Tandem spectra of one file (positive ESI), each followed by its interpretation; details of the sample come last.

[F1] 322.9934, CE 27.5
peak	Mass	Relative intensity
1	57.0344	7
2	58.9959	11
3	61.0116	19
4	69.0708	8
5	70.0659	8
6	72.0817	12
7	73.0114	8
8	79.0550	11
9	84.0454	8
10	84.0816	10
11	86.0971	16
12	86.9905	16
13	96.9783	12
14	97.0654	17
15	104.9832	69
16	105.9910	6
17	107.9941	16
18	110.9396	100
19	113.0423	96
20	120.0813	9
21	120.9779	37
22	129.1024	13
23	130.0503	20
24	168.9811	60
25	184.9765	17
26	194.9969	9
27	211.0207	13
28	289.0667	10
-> Small ions: 120.0813 C8H10N+, 97.0654 C6H9O+. No confident formula. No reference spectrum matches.

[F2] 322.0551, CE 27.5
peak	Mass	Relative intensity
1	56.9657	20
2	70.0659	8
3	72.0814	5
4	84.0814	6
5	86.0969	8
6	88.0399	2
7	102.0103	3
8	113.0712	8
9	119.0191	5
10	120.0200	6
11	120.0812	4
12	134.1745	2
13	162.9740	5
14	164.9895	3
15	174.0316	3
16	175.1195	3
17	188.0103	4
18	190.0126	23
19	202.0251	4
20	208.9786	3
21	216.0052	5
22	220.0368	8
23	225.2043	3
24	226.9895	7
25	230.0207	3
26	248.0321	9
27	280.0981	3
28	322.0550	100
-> Precursor loses C5H8O4 to 190.0126. Small ions: 120.0812 C8H10N+, 113.0712 C5H9N2O+, 88.0399 C3H6NO2+, 86.0969 C5H12N+, 84.0814 C5H10N+. No confident formula. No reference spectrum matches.

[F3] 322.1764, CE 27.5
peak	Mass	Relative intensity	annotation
1	55.0552	6	C4H7+
2	70.0660	5	C4H8N+
3	72.0816	98	C4H10N+
4	84.0449	2
5	84.0816	5	C5H10N+
6	86.0972	8	C5H12N+
7	103.0547	2
8	104.9831	4
9	110.9395	3
10	113.0424	6
11	120.0812	73	C8H10N+
12	120.9781	2
13	129.1025	100	C6H13N2O+ loss of C10H11NO3
14	157.0974	21	C7H13N2O2+ loss of C9H11NO2
15	166.0865	36	C9H12NO2+ loss of C7H12N2O2
16	177.1025	2
17	191.0852	3
18	192.0879	4
19	201.1234	4
-> Tentatively Val-Gly-Phe, CC(C)C(N)C(=O)NCC(=O)NC(Cc1ccccc1)C(=O)O or a related isomer (C16H23N3O4, [M+H]+). (p = 0.67).
Chance of each structure for C16H23N3O4 [M+H]+: Val-Gly-Phe, CC(C)C(N)C(=O)NCC(=O)NC(Cc1ccccc1)C(=O)O, p=67% | something else, p=33%

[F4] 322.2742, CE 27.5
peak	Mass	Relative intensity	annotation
1	55.0552	4	C4H7+
2	57.0707	2
3	60.0453	2
4	62.0610	100	C2H8NO+
5	67.0551	17	C5H7+
6	69.0706	4	C5H9+
7	79.0551	13	C6H7+
8	81.0706	18	C6H9+
9	91.0549	6	C7H7+
10	93.0705	15	C7H9+
11	95.0861	15	C7H11+
12	105.0704	5	C8H9+
13	107.0858	8	C8H11+
14	109.1013	5	C8H13+
15	119.0859	2
16	121.1018	6	C9H13+
17	123.1170	2
18	131.0856	3
19	135.1168	5	C10H15+ loss of C10H21NO2
20	140.0376	5
21	145.1012	3
22	163.1484	2
23	177.1644	3
24	243.2111	6	C18H27+ loss of C2H9NO2
25	261.2213	5	C18H29O+ loss of C2H7NO
26	304.2630	2
27	305.2469	2
28	322.2742	22	C20H36NO2+ (precursor)
-> Tentatively the lipid NAE 18:3 (C20H35NO2, [M+H]+). (p = 0.98).

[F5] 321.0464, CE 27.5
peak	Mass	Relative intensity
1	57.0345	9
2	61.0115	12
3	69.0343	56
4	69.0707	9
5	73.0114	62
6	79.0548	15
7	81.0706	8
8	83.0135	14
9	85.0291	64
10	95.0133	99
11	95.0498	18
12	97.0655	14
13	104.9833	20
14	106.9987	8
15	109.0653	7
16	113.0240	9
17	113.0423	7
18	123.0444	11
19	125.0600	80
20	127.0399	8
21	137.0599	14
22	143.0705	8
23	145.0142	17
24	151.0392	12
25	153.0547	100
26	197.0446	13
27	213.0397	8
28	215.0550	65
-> Precursor loses C6H8O6 to 145.0142. Tentative formulas, best first: C12H17O6S2+, score 0.68. Top candidate: [M+H]+ of C12H16O6S2. If C12H17O6S2+: main product ions: 215.0550 C9H11O6+, 197.0446 C9H9O5+, 153.0547 C8H9O3+, 151.0392 C8H7O3+, 143.0705 C7H11O3+, 137.0599 C8H9O2+, 127.0399 C6H7O3+, 125.0600 C7H9O2+, 123.0444 C7H7O2+, 113.0423 C6H9S+, 113.0240 C5H5O3+, 109.0653 C7H9O+, 106.9987 C3H7S2+, 104.9833 C3H5S2+, 97.0655 C6H9O+, 95.0498 C6H7O+, 95.0133 C5H3O2+, 85.0291 C4H5O2+, 83.0135 C4H3O2+, 81.0706 C6H9+, 79.0548 C6H7+, 73.0114 C3H5S+, 69.0707 C5H9+, 69.0343 C4H5O+, 61.0115 C2H5S+, 57.0345 C3H5O+. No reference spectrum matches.

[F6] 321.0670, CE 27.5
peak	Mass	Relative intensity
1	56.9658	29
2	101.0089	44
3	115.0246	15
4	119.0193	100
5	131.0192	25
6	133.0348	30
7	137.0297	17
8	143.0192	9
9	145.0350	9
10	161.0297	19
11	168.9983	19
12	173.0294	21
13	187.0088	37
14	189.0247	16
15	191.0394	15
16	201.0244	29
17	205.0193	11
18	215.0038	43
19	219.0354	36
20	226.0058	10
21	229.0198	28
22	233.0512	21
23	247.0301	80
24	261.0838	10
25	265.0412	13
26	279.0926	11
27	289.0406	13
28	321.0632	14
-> Precursor loses CH4O to 289.0406, C5H8O4 to 189.0247. No confident formula. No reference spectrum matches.

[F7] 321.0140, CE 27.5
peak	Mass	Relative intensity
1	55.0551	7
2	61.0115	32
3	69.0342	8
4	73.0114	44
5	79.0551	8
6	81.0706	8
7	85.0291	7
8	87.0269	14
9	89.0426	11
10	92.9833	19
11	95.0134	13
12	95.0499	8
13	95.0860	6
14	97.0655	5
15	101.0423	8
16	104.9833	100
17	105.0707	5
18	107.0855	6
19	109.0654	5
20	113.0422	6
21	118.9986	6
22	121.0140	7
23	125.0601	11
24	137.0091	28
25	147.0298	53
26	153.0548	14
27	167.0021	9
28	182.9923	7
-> Small ions: 109.0654 C7H9O+, 107.0855 C8H11+, 95.0860 C7H11+, 95.0134 C5H3O2+. No confident formula. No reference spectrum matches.

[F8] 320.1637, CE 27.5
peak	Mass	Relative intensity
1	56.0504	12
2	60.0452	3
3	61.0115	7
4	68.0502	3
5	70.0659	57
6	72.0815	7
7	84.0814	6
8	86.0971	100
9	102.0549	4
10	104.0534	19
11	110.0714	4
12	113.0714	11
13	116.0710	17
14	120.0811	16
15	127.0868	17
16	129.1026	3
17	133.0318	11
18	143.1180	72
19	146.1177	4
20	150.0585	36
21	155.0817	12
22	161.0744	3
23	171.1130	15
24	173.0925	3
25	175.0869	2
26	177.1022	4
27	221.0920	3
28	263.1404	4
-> Small ions: 171.1130 C8H15N2O2+, 155.0817 C7H11N2O2+, 143.1180 C7H15N2O+, 127.0868 C6H11N2O+, 120.0811 C8H10N+, 116.0710 C5H10NO2+, 113.0714 C5H9N2O+. No confident formula. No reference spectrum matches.

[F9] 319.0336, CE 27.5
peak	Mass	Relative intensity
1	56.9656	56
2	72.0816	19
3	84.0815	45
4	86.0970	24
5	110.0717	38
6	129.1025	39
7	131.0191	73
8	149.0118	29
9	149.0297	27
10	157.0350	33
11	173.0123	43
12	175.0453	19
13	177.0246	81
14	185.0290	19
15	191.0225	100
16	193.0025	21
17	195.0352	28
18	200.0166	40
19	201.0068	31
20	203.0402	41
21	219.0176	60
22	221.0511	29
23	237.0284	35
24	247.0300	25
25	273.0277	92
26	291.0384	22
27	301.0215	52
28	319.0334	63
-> Precursor loses CO to 291.0384, CH2O2 to 273.0277. Small ions: 110.0717 C5H8N3+, 86.0970 C5H12N+. No confident formula. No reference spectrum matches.

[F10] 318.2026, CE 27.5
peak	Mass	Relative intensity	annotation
1	55.0551	4	C4H7+
2	60.0453	21	C2H6NO+
3	69.9031	3
4	72.0816	59	C4H10N+
5	84.0815	2
6	86.0971	26	C5H12N+
7	87.0560	15	C3H7N2O+
8	96.0814	2
9	114.0917	17	C6H12NO+
10	132.1021	6	C6H14NO2+ loss of C8H14N2O3
11	153.0185	5	C7H5O4+ loss of C7H23N3O
12	154.0220	3
13	159.1130	100	C7H15N2O2+ loss of C7H13NO3
14	173.1287	14	C8H17N2O2+ loss of C6H11NO3
15	187.1078	26	C8H15N2O3+ loss of C6H13NO2
16	201.1237	4
17	230.0527	2
18	275.0510	2
19	286.0428	3
20	303.0454	8
-> Tentatively Ser-Val-Leu, CC(C)CC(NC(=O)C(NC(=O)C(N)CO)C(C)C)C(=O)O or a related isomer (C14H27N3O5, [M+H]+). (p = 0.51).
Chance of each structure for C14H27N3O5 [M+H]+: Ser-Val-Ile, CCC(C)C(NC(=O)C(NC(=O)C(N)CO)C(C)C)C(=O)O, p=20% | Ser-Val-Leu, CC(C)CC(NC(=O)C(NC(=O)C(N)CO)C(C)C)C(=O)O, p=15% | Ser-Leu-Val, CC(C)CC(NC(=O)C(N)CO)C(=O)NC(C(=O)O)C(C)C, p=7% | something else, p=58%

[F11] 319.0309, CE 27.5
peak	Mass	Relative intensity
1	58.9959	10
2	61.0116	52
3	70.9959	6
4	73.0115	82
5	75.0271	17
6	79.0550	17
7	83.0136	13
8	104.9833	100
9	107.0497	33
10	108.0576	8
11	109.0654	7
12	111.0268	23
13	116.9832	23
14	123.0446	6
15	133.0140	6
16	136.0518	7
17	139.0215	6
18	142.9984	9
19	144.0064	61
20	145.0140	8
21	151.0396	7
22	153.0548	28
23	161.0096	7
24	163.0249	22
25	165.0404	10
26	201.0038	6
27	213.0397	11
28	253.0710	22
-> Small ions: 153.0548 C8H9O3+, 109.0654 C7H9O+, 107.0497 C7H7O+. No confident formula. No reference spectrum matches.

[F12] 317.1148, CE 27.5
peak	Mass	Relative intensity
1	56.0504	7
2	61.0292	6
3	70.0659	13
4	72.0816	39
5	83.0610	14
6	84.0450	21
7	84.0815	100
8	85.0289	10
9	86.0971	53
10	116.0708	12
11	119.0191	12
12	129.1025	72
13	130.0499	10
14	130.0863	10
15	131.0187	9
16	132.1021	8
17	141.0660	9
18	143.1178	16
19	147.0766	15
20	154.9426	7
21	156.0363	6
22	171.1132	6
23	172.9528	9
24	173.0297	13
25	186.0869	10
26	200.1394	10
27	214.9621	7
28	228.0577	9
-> Small ions: 147.0766 C5H11N2O3+, 143.1178 C7H15N2O+, 141.0660 C6H9N2O2+, 132.1021 C6H14NO2+, 130.0863 C6H12NO2+, 130.0499 C5H8NO3+, 129.1025 C6H13N2O+, 116.0708 C5H10NO2+, 85.0289 C4H5O2+. No confident formula. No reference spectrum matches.

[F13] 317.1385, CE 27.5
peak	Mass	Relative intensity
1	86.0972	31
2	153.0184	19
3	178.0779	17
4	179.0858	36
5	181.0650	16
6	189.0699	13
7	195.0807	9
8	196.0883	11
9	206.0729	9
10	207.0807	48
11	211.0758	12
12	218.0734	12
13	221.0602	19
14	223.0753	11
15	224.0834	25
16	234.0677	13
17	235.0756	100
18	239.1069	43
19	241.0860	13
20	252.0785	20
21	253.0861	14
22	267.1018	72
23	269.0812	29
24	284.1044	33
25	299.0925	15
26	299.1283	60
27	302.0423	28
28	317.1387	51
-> Precursor loses H2O to 299.1283. No confident formula. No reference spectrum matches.

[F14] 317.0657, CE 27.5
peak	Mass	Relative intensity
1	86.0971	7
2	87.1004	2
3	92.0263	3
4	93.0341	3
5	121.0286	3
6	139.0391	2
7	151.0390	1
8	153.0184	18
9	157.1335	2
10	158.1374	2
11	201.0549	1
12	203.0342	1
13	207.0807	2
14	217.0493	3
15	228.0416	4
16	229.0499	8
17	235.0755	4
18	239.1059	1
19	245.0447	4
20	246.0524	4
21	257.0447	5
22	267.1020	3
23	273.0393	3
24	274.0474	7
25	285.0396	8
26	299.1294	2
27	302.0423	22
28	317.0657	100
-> Precursor loses CH4O to 285.0396, C2H4O2 to 257.0447. Small ions: 151.0390 C8H7O3+, 139.0391 C7H7O3+, 93.0341 C6H5O+. No confident formula. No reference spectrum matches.

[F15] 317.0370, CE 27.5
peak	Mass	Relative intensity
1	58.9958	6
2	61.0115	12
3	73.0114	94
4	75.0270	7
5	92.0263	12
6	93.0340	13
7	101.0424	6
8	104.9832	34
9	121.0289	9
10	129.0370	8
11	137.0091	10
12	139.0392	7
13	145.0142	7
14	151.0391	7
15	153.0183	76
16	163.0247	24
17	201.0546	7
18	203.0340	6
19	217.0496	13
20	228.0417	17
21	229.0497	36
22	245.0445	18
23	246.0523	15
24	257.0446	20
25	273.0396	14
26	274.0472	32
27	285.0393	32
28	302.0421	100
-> Small ions: 139.0392 C7H7O3+, 93.0340 C6H5O+. No confident formula. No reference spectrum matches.

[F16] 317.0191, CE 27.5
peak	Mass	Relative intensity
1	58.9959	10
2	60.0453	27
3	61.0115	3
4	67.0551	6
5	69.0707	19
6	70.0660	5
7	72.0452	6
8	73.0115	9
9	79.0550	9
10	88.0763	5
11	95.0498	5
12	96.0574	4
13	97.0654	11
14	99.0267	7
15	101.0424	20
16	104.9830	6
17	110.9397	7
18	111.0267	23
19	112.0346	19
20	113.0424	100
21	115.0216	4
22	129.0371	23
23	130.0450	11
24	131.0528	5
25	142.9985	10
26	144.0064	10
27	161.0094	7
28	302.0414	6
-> Small ions: 97.0654 C6H9O+, 88.0763 C4H10NO+. No confident formula. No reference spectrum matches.

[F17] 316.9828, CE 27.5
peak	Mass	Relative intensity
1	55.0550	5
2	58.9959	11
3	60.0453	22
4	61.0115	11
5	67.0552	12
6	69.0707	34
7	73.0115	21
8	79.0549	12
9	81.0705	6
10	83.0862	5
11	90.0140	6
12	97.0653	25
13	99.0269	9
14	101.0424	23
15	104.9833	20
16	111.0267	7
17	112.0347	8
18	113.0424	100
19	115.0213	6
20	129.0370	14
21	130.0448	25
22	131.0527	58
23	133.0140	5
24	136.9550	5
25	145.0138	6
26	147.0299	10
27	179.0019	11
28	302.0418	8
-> Small ions: 145.0138 C5H5O5+, 97.0653 C6H9O+. No confident formula. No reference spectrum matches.

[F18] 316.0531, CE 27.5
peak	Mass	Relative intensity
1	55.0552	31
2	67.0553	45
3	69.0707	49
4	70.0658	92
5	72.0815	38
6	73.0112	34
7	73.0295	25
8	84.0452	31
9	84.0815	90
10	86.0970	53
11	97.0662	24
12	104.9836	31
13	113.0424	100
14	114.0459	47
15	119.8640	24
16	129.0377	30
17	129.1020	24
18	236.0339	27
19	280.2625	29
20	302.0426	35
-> Small ions: 86.0970 C5H12N+. No confident formula. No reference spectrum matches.

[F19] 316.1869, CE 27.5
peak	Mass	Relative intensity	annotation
1	60.0453	7	C2H6NO+
2	69.0707	7	C5H9+
3	70.0660	48	C4H8N+
4	72.0817	4	C4H10N+
5	84.0450	4	C4H6NO+
6	84.0815	6	C5H10N+
7	86.0971	100	C5H12N+
8	87.0560	3
9	116.0710	37	C5H10NO2+
10	128.1074	3
11	129.1025	3
12	130.0652	2
13	153.0182	4
14	157.0972	5	C7H13N2O2+ loss of C7H13NO3
15	173.1287	18	C8H17N2O2+ loss of C6H9NO3
16	185.0923	4
17	188.0708	2
18	199.1806	24	C11H23N2O+ loss of C3H3NO4
19	201.1238	3
20	203.1394	4
21	227.1755	7	C12H23N2O2+ loss of C2H3NO3
22	270.1179	2
23	302.0419	5
24	316.1876	3	C14H26N3O5+ (precursor)
-> Tentatively Ser-Leu-Pro, CC(C)CC(NC(=O)C(N)CO)C(=O)N1CCCC1C(=O)O or a related isomer (C14H25N3O5, [M+H]+). (p = 0.52).
Chance of each structure for C14H25N3O5 [M+H]+: Ser-Ile-Pro, CCC(C)C(NC(=O)C(N)CO)C(=O)N1CCCC1C(=O)O, p=17% | Ser-Leu-Pro, CC(C)CC(NC(=O)C(N)CO)C(=O)N1CCCC1C(=O)O, p=5% | Ile-Ser-Pro, CCC(C)C(N)C(=O)NC(CO)C(=O)N1CCCC1C(=O)O, p=5% | something else, p=73%

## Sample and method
Organism listed for the study: Allium macrostemon
Mass spectrometer: Q Exactive
Study: Reference metabolome of Allium macrostemon, several tissues, redundant spectra removed
